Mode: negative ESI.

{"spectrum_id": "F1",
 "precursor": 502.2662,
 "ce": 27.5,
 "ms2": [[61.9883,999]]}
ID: Ranked ion formulas (unconfirmed): C24H40NO10- 0.70. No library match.

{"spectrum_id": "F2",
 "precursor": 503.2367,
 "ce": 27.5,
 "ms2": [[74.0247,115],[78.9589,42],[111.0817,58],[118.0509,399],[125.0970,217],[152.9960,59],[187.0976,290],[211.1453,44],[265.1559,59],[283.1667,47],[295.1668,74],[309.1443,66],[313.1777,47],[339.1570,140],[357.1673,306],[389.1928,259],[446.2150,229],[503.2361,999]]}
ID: Low-mass fragments fit 125.0970 C8H13O-, 118.0509 C4H8NO3-, 111.0817 C7H11O-, 74.0247 C2H4NO2-. No confident formula. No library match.

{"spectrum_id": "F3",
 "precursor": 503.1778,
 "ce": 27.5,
 "ms2": [[59.0139,86,"C2H3O2-"],[71.0136,47,"C3H3O2-"],[89.0244,74,"C3H5O3-"],[101.0243,49,"C4H5O3-"],[113.0242,40,"C5H5O3-"],[135.0659,36,"C5H11O4-"],[137.0239,32],[149.0246,57,"C8H5O3-"],[164.0479,211,"C9H8O3-•"],[175.0034,43],[179.0713,29],[190.0273,539,"C10H6O4-•"],[205.0507,855,"C11H9O4-"],[221.0821,33],[223.0612,215,"C11H11O5-"],[265.0717,54,"C13H13O6-"],[503.1768,999,"precursor"]]}
ID: [M-H]- of C22H32O13; a weak lead is COc1cc(C=CC(=O)OCC2OC(OCC(O)C(C)(O)CO)C(O)C(O)C2O)cc(OC)c1O or something close to it. Likely class: Fatty Acyls. (p = 0.51).
Ranked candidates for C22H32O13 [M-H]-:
  COc1cc(C=CC(=O)OCC2OC(OCC(O)C(C)(O)CO)C(O)C(O)C2O)cc(OC)c1O: 0.08
  COc1cc(C=CC(=O)OCC2OC(OCC(C)(O)C(O)CO)C(O)C(O)C2O)cc(OC)c1O: 0.06
  something else: 0.86

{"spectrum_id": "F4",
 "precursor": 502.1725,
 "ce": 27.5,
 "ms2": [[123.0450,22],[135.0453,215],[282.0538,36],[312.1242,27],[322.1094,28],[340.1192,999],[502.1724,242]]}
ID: Losses from the precursor: C6H10O5 to 340.1192. Ranked ion formulas (unconfirmed): C25H28NO10- 0.68; C26H32NO5S2- 0.23. The first would be C25H29NO10 as [M-H]-. If C25H28NO10-: main product ions: 340.1192 C19H18NO5-, 135.0453 C8H7O2-. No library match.

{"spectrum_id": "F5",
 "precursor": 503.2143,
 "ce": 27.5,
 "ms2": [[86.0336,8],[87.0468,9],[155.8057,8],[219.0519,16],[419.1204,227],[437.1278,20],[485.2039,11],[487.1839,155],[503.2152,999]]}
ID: Ranked ion formulas (unconfirmed): C23H35O12- 0.79; C24H31N4O8- 0.20. If C23H35O12-: fragment formulas: 487.1839 C22H31O12-, 485.2039 C23H33O11-, 419.1204 C17H23O12-, 219.0519 C8H11O7-. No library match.

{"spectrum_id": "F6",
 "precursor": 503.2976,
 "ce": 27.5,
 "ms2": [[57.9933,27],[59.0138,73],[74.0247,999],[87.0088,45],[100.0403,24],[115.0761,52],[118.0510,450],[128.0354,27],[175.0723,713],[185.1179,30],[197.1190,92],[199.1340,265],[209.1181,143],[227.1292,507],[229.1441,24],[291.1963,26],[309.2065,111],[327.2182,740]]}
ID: Ranked ion formulas (unconfirmed): C24H43N2O9- 0.66. If C24H43N2O9-: main product ions: 327.2182 C18H31O5-, 309.2065 C18H29O4-, 227.1292 C12H19O4-, 209.1181 C12H17O3-, 199.1340 C11H19O3-, 197.1190 C11H17O3-, 175.0723 C6H11N2O4-, 118.0510 C4H8NO3-, 115.0761 C6H11O2-, 87.0088 C3H3O3-, 74.0247 C2H4NO2-, 59.0138 C2H3O2-. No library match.

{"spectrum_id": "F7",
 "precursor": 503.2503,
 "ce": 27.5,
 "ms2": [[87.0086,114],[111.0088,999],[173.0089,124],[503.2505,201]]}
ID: Ranked ion formulas (unconfirmed): C24H39O11- 0.86. If C24H39O11-: fragment formulas: 173.0089 C6H5O6-, 111.0088 C5H3O3-, 87.0086 C3H3O3-. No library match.

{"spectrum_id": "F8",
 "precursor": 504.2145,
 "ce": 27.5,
 "ms2": [[72.0090,43,"C2H2NO2-"],[74.0247,177,"C2H4NO2-"],[100.0037,14],[109.0658,38,"C7H9O-"],[116.0504,110,"C8H6N-"],[122.0975,77,"C8H12N-"],[135.0453,18,"C8H7O2-"],[142.0662,17,"C10H8N-"],[147.0449,113,"C9H7O2-"],[159.0924,24,"C10H11N2-"],[164.0718,377,"C9H10NO2-"],[166.0873,199,"C9H12NO2-"],[186.0557,23,"C11H8NO2-"],[203.0828,384,"C11H11N2O2-"],[210.0773,40,"C10H12NO4-"],[332.1686,13],[339.1353,79,"C19H19N2O4- (loss of C9H11NO2)"],[504.2148,999,"precursor"]]}
ID: Ion formula probably C28H30N3O6-. (p = 0.73).

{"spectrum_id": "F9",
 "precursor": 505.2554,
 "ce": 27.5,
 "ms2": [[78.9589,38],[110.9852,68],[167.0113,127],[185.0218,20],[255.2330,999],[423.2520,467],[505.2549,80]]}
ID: Ranked ion formulas (unconfirmed): C24H42O9P- 0.33. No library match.

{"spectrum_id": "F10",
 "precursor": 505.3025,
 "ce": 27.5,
 "ms2": [[57.0345,992,"C3H5O-"],[59.0138,687,"C2H3O2-"],[71.0137,78,"C3H3O2-"],[85.0294,45,"C4H5O2-"],[99.0451,999,"C5H7O2-"],[101.0244,298,"C4H5O3-"],[102.8662,21],[113.0244,69,"C5H5O3-"],[124.1142,21],[125.0245,435,"C6H5O3-"],[143.0352,41,"C6H7O4-"],[361.2620,150],[403.2696,121,"C21H39O7- (loss of C4H6O3)"],[505.3017,207,"precursor"]]}
ID: Ion formula probably C25H45O10-. This spectrum alone may not be enough to confirm it. (p = 0.60).

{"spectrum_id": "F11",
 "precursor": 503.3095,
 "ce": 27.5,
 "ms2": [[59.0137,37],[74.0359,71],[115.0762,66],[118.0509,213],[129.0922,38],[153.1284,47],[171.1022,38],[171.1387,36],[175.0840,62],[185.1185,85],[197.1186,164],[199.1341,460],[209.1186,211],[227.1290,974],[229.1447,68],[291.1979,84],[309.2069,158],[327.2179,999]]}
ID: Low-mass fragments fit 118.0509 C4H8NO3-, 115.0762 C6H11O2-. Ranked ion formulas (unconfirmed): C23H43N4O8- 0.17. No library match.

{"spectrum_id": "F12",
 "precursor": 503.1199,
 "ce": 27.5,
 "ms2": [[59.0139,61,"C2H3O2-"],[74.0247,336],[118.0510,159],[175.0724,172],[197.1186,30],[209.1181,74,"C12H17O3-"],[227.0352,41,"C13H7O4-"],[255.0299,195],[256.0378,65],[283.0251,999],[284.0330,379,"C15H8O6-•"],[298.0485,660,"C16H10O6-•"],[299.0563,871,"C16H11O6-"],[327.2182,200],[503.1205,862,"precursor"]]}
ID: [M-H]- of C24H24O12; a weak lead is Rhamnocitrin 3-(6''-acetylglucoside), COc1cc(O)c2c(=O)c(OC3OC(COC(C)=O)C(O)C(O)C3O)c(-c3ccc(O)cc3)oc2c1 or something close to it. Likely class: Flavonoids. (p = 0.52).
Ranked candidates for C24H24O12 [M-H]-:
  Rhamnocitrin 3-(6''-acetylglucoside), COc1cc(O)c2c(=O)c(OC3OC(COC(C)=O)C(O)C(O)C3O)c(-c3ccc(O)cc3)oc2c1: 0.05
  COc1ccc(-c2oc3cc(O)cc(O)c3c(=O)c2OC2OC(COC(C)=O)C(O)C(O)C2O)cc1 (in silico): 0.05
  COc1ccc(-c2oc3cc(OC4OC(COC(C)=O)C(O)C(O)C4O)cc(O)c3c(=O)c2O)cc1: 0.04
  something else: 0.86

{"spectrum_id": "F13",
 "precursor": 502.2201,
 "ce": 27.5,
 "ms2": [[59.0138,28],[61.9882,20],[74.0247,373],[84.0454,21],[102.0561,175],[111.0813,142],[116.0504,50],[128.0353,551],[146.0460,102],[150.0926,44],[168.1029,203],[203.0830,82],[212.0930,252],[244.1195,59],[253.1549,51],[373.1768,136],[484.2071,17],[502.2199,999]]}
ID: Low-mass fragments fit 150.0926 C9H12NO-, 146.0460 C5H8NO4-, 128.0353 C5H6NO3-, 116.0504 C8H6N-, 111.0813 C7H11O-, 102.0561 C4H8NO2-, 74.0247 C2H4NO2-, 59.0138 C2H3O2-. Ranked ion formulas (unconfirmed): C25H32N3O8- 0.29. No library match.

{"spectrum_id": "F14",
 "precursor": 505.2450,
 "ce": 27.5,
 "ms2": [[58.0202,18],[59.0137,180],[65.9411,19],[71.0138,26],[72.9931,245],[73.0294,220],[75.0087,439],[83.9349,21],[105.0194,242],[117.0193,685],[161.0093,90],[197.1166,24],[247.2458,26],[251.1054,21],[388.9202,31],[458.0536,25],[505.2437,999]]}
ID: Ranked ion formulas (unconfirmed): C27H37O9- 0.77. If C27H37O9-: assigned ions: 161.0093 C5H5O6-, 117.0193 C4H5O4-, 105.0194 C3H5O4-, 75.0087 C2H3O3-, 73.0294 C3H5O2-, 72.9931 C2HO3-, 59.0137 C2H3O2-. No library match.

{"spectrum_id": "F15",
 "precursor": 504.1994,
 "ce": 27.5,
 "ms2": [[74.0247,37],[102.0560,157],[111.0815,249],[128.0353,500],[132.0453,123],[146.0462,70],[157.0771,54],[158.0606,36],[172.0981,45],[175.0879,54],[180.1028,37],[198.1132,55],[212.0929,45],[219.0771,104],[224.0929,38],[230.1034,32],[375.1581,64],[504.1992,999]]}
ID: Losses from the precursor: C5H7NO3 to 375.1581. Low-mass fragments fit 172.0981 C8H14NO3-, 157.0771 C10H9N2-, 146.0462 C5H8NO4-, 132.0453 C8H6NO-, 128.0353 C5H6NO3-, 111.0815 C7H11O-, 102.0560 C4H8NO2-, 74.0247 C2H4NO2-. Ranked ion formulas (unconfirmed): C25H26N7O5- 0.12. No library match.

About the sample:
Source given for the study: Astragalus membranaceus
MS platform: Q Exactive
Data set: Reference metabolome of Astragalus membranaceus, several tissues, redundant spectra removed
